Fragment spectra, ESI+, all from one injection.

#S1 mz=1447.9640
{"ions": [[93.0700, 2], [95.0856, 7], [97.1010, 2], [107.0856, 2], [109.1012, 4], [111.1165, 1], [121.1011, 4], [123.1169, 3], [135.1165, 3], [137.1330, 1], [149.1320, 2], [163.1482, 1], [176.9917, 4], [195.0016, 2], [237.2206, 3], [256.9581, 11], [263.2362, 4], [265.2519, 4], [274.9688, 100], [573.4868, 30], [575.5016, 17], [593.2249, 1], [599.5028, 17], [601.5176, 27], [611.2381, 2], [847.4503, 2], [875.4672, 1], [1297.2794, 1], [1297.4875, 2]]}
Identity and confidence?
Tentative composition C79H142NaO17P2+. It comes off at 64.0 min.
Peak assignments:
m/z 274.9688 C3H10NaO9P2+
m/z 263.2362 C18H31O+
m/z 256.9581 C3H8NaO8P2+
m/z 121.1011 C9H13+
m/z 109.1012 C8H13+
m/z 95.0856 C7H11+

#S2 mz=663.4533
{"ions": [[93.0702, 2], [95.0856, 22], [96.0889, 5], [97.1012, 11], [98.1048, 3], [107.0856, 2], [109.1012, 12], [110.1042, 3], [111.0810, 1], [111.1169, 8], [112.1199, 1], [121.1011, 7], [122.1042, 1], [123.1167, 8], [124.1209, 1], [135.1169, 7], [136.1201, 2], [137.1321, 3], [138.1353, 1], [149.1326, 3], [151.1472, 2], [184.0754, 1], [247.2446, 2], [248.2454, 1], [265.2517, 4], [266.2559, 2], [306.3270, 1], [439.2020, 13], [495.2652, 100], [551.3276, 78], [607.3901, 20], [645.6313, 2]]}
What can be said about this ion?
[M+H]+ of C42H63O4P, probably Tris(2,4-di-tert-butylphenyl)phosphate, CC(C)(C)c1ccc(OP(=O)(Oc2ccc(C(C)(C)C)cc2C(C)(C)C)Oc2ccc(C(C)(C)C)cc2C(C)(C)C)c(C(C)(C)C)c1. It comes off at 63.1 min.
Peak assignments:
m/z 607.3901 C38H56O4P+ (C4H8 lost)
m/z 551.3276 C34H48O4P+ (C8H16 lost)
m/z 495.2652 C30H40O4P+ (C12H24 lost)
m/z 439.2020 C26H32O4P+
m/z 265.2517 C18H33O+
m/z 135.1169 C10H15+
m/z 123.1167 C9H15+
m/z 121.1011 C9H13+
m/z 111.1169 C8H15+
m/z 109.1012 C8H13+
m/z 97.1012 C7H13+
m/z 95.0856 C7H11+
Possible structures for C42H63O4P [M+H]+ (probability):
Tris(2,4-di-tert-butylphenyl)phosphate, CC(C)(C)c1ccc(OP(=O)(Oc2ccc(C(C)(C)C)cc2C(C)(C)C)Oc2ccc(C(C)(C)C)cc2C(C)(C)C)c(C(C)(C)C)c1 (76%)
tris(3,5-ditert-butylphenyl) phosphate, CC(C)(C)c1cc(OP(=O)(Oc2cc(C(C)(C)C)cc(C(C)(C)C)c2)Oc2cc(C(C)(C)C)cc(C(C)(C)C)c2)cc(C(C)(C)C)c1 (4%)
not listed (20%)

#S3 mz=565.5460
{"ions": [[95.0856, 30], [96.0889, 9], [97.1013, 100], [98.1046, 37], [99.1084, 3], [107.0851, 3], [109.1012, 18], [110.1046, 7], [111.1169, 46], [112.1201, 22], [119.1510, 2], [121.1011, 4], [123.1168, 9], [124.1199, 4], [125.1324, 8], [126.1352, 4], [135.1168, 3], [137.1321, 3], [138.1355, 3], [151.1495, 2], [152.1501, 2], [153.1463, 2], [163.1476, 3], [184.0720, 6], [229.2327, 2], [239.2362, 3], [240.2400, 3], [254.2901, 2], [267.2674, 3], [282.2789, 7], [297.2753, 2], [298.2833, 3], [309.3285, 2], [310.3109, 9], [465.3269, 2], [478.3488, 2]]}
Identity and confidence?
Small ions: 125.1324 C9H17+, 123.1168 C9H15+, 111.1169 C8H15+, 109.1012 C8H13+, 97.1013 C7H13+, 95.0856 C7H11+. It comes off at 62.3 min.

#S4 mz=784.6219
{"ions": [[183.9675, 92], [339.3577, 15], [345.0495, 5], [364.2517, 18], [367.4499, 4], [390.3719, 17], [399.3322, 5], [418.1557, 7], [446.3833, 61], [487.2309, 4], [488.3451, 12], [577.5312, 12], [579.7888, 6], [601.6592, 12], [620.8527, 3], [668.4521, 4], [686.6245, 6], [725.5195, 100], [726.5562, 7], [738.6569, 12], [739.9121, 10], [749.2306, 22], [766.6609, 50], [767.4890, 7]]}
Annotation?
Ion formula C45H87NO7P+; adduct and structure open. This scan alone may not settle the call. It comes off at 62.2 min.

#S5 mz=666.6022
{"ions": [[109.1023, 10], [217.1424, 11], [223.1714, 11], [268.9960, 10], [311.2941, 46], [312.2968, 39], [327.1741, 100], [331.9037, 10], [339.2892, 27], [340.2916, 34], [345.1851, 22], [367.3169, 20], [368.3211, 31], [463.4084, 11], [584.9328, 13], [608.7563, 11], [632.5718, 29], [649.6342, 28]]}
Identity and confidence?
Ion formula C41H80NO5+; adduct and structure open. It comes off at 62.4 min.

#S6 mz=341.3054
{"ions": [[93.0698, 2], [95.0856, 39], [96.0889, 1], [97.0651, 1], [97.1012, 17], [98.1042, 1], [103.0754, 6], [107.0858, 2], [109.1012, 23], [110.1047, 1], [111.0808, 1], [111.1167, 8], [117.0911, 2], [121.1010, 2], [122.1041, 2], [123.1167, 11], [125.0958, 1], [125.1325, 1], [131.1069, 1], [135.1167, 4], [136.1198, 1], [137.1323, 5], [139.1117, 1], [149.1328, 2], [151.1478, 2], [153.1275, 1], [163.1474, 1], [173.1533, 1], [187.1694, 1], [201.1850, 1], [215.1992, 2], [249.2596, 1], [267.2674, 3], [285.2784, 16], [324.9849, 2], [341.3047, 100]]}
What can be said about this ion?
Likely the lipid MG 18:0 (C21H42O4, [M+H-H2O]+). It comes off at 62.1 min.
Peak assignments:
m/z 341.3047 C21H41O3+ (precursor)
m/z 285.2784 C18H37O2+ (C3H4O lost)
m/z 267.2674 C18H35O+ (C3H6O2 lost)
m/z 151.1478 C11H19+ (C10H22O3 lost)
m/z 149.1328 C11H17+ (C10H24O3 lost)
m/z 137.1323 C10H17+
m/z 135.1167 C10H15+
m/z 123.1167 C9H15+
m/z 121.1010 C9H13+
m/z 117.0911 C6H13O2+
m/z 111.1167 C8H15+
m/z 109.1012 C8H13+
m/z 107.0858 C8H11+
m/z 103.0754 C5H11O2+
m/z 97.1012 C7H13+
m/z 95.0856 C7H11+
m/z 93.0698 C7H9+

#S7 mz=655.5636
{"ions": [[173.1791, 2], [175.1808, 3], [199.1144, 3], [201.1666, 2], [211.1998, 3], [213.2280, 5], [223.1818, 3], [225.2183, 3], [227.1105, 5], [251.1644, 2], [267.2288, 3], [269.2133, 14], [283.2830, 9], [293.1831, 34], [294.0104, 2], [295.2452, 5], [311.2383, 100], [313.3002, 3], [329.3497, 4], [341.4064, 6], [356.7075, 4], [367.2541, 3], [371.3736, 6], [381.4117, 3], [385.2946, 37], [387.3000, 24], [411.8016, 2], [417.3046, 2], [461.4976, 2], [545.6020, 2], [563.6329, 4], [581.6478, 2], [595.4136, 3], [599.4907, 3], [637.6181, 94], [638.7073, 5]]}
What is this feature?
Ion formula C43H75O4+; adduct and structure open. This scan alone may not settle the call. It comes off at 62.2 min.

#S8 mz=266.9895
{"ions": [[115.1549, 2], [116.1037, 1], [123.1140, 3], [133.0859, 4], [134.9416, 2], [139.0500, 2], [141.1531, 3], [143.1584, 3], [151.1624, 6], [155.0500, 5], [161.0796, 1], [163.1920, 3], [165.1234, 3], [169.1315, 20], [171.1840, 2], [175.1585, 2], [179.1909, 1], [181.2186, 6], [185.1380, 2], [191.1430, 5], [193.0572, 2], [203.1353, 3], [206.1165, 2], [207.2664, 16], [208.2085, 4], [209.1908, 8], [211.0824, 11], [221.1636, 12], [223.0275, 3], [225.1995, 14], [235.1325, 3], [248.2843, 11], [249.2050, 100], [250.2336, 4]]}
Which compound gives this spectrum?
Likely inorganic or metal-containing ion. This scan alone may not settle the call. It comes off at 63.2 min.

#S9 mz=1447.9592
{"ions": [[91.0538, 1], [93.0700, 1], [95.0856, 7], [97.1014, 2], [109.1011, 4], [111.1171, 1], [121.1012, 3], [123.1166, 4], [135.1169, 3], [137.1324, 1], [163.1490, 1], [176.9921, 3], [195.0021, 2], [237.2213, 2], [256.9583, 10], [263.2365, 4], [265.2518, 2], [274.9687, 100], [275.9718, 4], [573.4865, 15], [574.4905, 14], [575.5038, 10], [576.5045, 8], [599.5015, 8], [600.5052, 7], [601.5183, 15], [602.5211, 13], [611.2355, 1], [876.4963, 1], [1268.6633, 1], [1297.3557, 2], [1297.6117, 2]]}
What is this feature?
Tentative composition C79H142NaO17P2+. It comes off at 64.0 min.
Peak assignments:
m/z 274.9687 C3H10NaO9P2+
m/z 263.2365 C18H31O+
m/z 256.9583 C3H8NaO8P2+
m/z 109.1011 C8H13+
m/z 95.0856 C7H11+

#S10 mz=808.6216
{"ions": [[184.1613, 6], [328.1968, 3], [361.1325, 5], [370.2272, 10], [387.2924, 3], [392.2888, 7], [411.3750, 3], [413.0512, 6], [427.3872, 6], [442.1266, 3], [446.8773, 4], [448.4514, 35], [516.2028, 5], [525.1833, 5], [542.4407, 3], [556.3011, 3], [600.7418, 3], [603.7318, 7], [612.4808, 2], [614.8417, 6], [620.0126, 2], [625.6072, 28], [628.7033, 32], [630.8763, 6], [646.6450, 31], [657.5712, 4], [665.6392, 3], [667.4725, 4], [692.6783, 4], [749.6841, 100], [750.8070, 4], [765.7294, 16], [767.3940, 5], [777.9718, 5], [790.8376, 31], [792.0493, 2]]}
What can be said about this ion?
Tentative composition C47H87NO7P+. Much of the strong signal is not assigned to this ion. It comes off at 62.5 min.

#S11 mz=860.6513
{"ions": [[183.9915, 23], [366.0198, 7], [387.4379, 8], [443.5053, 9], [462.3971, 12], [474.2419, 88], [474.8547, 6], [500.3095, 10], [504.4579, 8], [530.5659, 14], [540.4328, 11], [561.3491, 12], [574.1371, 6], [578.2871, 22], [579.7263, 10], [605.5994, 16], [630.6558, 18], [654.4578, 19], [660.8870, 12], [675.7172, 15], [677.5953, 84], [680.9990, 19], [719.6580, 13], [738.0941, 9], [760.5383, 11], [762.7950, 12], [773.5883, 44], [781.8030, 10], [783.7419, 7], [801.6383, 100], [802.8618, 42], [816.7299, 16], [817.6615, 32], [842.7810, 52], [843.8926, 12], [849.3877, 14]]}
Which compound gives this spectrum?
Tentative composition C51H91NO7P+. This scan alone may not settle the call. It comes off at 62.7 min.

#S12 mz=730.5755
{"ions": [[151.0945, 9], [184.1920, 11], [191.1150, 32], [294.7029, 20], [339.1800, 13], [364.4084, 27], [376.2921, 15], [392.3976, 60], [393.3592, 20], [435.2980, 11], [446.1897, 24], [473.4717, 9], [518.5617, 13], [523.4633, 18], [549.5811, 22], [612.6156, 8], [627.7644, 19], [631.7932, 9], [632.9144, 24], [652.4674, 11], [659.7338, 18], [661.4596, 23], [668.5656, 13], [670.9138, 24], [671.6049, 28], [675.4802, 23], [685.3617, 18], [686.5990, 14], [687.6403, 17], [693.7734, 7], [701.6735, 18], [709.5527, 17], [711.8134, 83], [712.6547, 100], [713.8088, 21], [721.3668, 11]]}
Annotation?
Ion formula C41H81NO7P+; adduct and structure open. This scan alone may not settle the call. It comes off at 62.9 min.

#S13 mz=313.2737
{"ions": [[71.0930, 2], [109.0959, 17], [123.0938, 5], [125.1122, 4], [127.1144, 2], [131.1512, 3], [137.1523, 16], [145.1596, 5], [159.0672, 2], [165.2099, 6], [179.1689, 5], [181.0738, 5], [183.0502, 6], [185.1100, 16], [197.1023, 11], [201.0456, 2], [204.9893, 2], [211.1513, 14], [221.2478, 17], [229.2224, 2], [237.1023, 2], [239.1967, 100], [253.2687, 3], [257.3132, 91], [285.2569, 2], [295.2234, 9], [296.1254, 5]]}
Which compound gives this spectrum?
Ion formula C19H37O3+; adduct and structure open. This scan alone may not settle the call. It comes off at 63.4 min.

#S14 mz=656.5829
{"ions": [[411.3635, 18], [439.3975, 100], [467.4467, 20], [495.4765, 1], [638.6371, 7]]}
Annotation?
Ion formula C39H78NO6+; adduct and structure open. This scan alone may not settle the call. It comes off at 63.2 min.

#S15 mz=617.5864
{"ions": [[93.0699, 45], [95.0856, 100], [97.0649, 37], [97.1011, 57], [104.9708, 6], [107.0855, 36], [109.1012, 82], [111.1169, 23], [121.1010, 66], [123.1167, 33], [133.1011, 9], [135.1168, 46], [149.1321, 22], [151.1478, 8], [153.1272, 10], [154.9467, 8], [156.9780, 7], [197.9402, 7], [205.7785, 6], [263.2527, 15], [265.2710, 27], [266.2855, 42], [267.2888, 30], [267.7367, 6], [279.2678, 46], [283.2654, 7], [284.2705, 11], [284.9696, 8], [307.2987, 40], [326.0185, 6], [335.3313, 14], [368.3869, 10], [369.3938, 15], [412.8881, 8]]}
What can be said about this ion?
Formula candidates: C41H77O3+ (79% of fragment height). Top candidate: [M+H]+ of C41H76O3. If C41H77O3+: fragments: 335.3313 C23H43O+, 307.2987 C21H39O+, 279.2678 C19H35O+, 153.1272 C10H17O+, 151.1478 C11H19+, 149.1321 C11H17+, 135.1168 C10H15+, 133.1011 C10H13+, 123.1167 C9H15+, 121.1010 C9H13+, 111.1169 C8H15+, 109.1012 C8H13+, 107.0855 C8H11+, 97.1011 C7H13+, 97.0649 C6H9O+, 95.0856 C7H11+, 93.0699 C7H9+. It comes off at 62.3 min.

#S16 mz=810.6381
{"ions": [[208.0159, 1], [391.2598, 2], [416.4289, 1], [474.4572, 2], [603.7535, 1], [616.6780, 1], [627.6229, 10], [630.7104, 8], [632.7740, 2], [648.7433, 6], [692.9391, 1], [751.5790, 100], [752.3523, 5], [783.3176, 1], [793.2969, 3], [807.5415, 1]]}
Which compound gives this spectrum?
Tentative composition C47H89NO7P+. This scan alone may not settle the call. Much of the strong signal is not assigned to this ion. It comes off at 63.8 min.

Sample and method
Species: Homo sapiens
Mass spectrometer: LTQ Orbitrap Velos
Study design: Human Calu-3 lung cells were infected with pandemic H1N1 influenza virus (Cal04) or mock-infected, and lipids were profiled over a time course. Five biological replicates per condition and time point were collected.
Time: 24 h
Extract: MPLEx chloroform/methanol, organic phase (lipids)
Material: cultured lung cells, lipid extract
Method: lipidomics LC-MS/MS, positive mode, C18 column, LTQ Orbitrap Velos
Treatment: pandemic H1N1 influenza virus (Cal04)
Strain: Calu-3
Dataset: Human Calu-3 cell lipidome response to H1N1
Tags: omics, lipidomics, H7N9
Repository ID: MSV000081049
